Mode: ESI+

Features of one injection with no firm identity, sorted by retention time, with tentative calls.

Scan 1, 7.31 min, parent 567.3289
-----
57.0340 <17> "C3H5O+"
69.0703 <6> "C5H9+"
81.0700 <6> "C6H9+"
83.0856 <8> "C6H11+"
90.9766 <23>
95.0854 <7> "C7H11+"
111.1169 <5> "C8H15+"
131.0704 <100> "C6H11O3+"
145.0856 <8> "C7H13O3+"
155.0102 <6> "C3H8O5P+"
158.9643 <19>
226.9516 <24>
339.2900 <49> "C21H39O3+"
362.9329 <5>
415.2710 <5> "C22H39O7+"
531.3123 <9>
-----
Best ion formula, uncertain: C27H52O10P+.

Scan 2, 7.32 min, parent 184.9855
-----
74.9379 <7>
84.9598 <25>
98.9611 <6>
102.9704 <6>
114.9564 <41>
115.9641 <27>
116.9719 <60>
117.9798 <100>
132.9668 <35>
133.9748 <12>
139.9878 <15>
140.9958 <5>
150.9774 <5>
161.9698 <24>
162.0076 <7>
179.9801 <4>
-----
Reads as inorganic or metal-containing ion. (p = 0.80)

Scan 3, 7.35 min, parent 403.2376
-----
173.0835 <11> "C11H11NO+•"
174.0917 <23> "C11H12NO+"
176.1068 <16> "C11H14NO+"
185.0807 <8>
187.0991 <9>
188.1071 <95> "C12H14NO+"
189.1114 <8>
198.0909 <7> "C13H12NO+"
202.1224 <46> "C13H16NO+"
213.1148 <31> "C14H15NO+•"
216.1387 <22> "C14H18NO+"
228.1384 <90> "C15H18NO+"
229.1418 <5>
266.1533 <4> "C18H20NO+"
345.1599 <7> "C22H21N2O2+"
347.1746 <16> "C22H23N2O2+"
372.1842 <18>
373.1910 <50> "C24H25N2O2+"
374.1967 <4>
387.2078 <20> "C25H27N2O2+"
388.2142 <22> "C25H28N2O2+•"
403.2382 <100> "C26H31N2O2+ precursor"
-----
Best ion formula, uncertain: C26H31N2O2+. A better scan would help confirm this. (p = 0.86)

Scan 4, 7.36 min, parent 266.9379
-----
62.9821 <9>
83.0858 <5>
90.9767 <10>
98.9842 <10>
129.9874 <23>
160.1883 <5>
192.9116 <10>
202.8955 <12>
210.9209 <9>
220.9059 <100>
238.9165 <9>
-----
Reads as inorganic or metal-containing ion. (p = 0.80)

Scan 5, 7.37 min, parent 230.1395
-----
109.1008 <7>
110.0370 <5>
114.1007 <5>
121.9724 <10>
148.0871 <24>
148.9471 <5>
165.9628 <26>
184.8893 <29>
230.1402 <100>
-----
Best ion formula, uncertain: C12H16N5+. A better scan would help confirm this.

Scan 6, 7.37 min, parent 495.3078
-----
81.0702 <9> "C6H9+"
83.0856 <6> "C6H11+"
95.0855 <11> "C7H11+"
98.9841 <49> "H4O4P+"
109.1011 <6> "C8H13+"
155.0105 <100> "C3H8O5P+"
173.0211 <24> "C3H10O6P+"
229.0475 <13> "C6H14O7P+"
341.3053 <10> "C21H41O3+"
-----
Likely formula C24H47O8P ([M+H]+, ion C24H48O8P+). Likely class: Glycerophospholipids. (p = 0.99)

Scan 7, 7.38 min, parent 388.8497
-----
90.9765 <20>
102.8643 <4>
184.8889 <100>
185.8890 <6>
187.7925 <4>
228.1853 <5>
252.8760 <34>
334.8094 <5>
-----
Reads as inorganic or metal-containing ion. (p = 0.80)

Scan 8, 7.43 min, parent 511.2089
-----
71.0492 <6> "C4H7O+"
90.9767 <24>
117.0546 <10> "C5H9O3+"
145.0860 <71> "C7H13O3+"
155.0103 <21>
237.0607 <5>
281.7661 <5>
339.2905 <20>
393.7051 <5>
511.2103 <100> "C30H32NaO6+ precursor"
-----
Best ion formula, uncertain: C30H32NaO6+. A better scan would help confirm this. (p = 0.88)

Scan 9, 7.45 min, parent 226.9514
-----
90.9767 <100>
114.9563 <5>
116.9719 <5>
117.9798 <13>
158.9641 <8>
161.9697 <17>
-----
Reads as inorganic or metal-containing ion. (p = 0.80)

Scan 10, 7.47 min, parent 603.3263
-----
69.0704 <8> "C5H9+"
71.0495 <10> "C4H7O+"
81.0702 <15> "C6H9+"
83.0856 <8> "C6H11+"
95.0858 <24> "C7H11+"
109.1012 <8> "C8H13+"
120.9665 <34>
145.0860 <100> "C7H13O3+"
164.8182 <6>
176.9930 <15> "C3H7NaO5P+"
247.0344 <40> "C7H13NaO6P+"
265.0442 <97> "C7H15NaO7P+"
310.7476 <8>
339.2889 <44>
405.8801 <6>
441.2367 <15> "C21H39NaO6P+"
459.2504 <60>
603.3237 <43> "C28H53NaO10P+ precursor"
-----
Best ion formula, uncertain: C28H53NaO10P+.

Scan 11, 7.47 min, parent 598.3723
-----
57.0340 <4> "C3H5O+"
71.0496 <13> "C4H7O+"
81.0701 <10> "C6H9+"
95.0856 <6> "C7H11+"
109.1012 <4> "C8H13+"
145.0860 <100> "C7H13O3+"
339.2904 <59> "C21H39O3+"
340.2936 <6>
545.3238 <11> "C28H50O8P+"
-----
Best ion formula, uncertain: C28H57NO10P+.

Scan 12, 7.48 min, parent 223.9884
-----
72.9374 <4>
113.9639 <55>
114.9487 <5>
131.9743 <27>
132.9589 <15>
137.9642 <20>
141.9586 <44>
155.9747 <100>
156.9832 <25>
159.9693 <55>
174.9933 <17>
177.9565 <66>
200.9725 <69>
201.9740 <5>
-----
Reads as inorganic or metal-containing ion. (p = 0.80)

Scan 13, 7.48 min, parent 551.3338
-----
57.0340 <19> "C3H5O+"
90.9767 <5>
131.0702 <100> "C6H11O3+"
145.0857 <31> "C7H13O3+"
155.0103 <22> "C3H8O5P+"
267.0628 <14> "C9H16O7P+"
-----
Best ion formula, uncertain: C27H52O9P+.

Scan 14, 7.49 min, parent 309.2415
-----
55.0547 <10> "C4H7+"
67.0546 <32> "C5H7+"
69.0702 <27> "C5H9+"
71.0858 <15> "C5H11+"
79.0544 <22> "C6H7+"
81.0336 <25> "C5H5O+"
81.0700 <39> "C6H9+"
83.0493 <12> "C5H7O+"
83.0856 <11> "C6H11+"
90.9766 <8>
91.0541 <12> "C7H7+"
93.0699 <38> "C7H9+"
95.0492 <28> "C6H7O+"
95.0855 <21> "C7H11+"
97.1012 <12> "C7H13+"
99.0804 <13> "C6H11O+"
105.0700 <18> "C8H9+"
107.0855 <36> "C8H11+"
109.1012 <20> "C8H13+"
119.0856 <13> "C9H11+"
121.1012 <19> "C9H13+"
125.0961 <17> "C8H13O+"
133.1013 <24> "C10H13+"
135.1168 <15> "C10H15+"
147.1168 <19> "C11H15+"
149.1326 <11> "C11H17+"
151.1118 <61> "C10H15O+"
161.1327 <20> "C12H17+"
165.1275 <14> "C11H17O+"
175.1481 <8> "C13H19+"
179.1432 <21> "C12H19O+"
203.1270 <8>
231.2110 <11> "C17H27+"
259.2049 <9> "C18H27O+"
277.2158 <100> "C18H29O2+"
278.2193 <10>
-----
Likely the lipid FA 18:3;O methyl ester (C19H32O3, [M+H]+). (p = 0.75)

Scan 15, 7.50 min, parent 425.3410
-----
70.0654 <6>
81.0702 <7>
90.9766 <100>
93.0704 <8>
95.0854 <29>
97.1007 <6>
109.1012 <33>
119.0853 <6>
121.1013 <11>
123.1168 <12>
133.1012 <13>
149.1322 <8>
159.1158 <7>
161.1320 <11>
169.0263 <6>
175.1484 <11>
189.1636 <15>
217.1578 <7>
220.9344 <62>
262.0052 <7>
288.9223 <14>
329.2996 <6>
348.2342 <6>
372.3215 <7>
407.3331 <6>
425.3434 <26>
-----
Best ion formula, uncertain: C29H45O2+. A better scan would help confirm this.

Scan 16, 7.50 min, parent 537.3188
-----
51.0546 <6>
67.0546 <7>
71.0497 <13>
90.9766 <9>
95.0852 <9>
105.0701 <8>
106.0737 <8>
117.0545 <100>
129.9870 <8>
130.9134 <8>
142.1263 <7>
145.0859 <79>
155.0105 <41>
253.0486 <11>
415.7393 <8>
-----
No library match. Ranked ion formulas (unconfirmed): C31H46NaO6+ 0.12. By mass alone: 117.0545 C5H9O3+, 105.0701 C8H9+, 95.0852 C7H11+, 71.0497 C4H7O+, 67.0546 C5H7+.
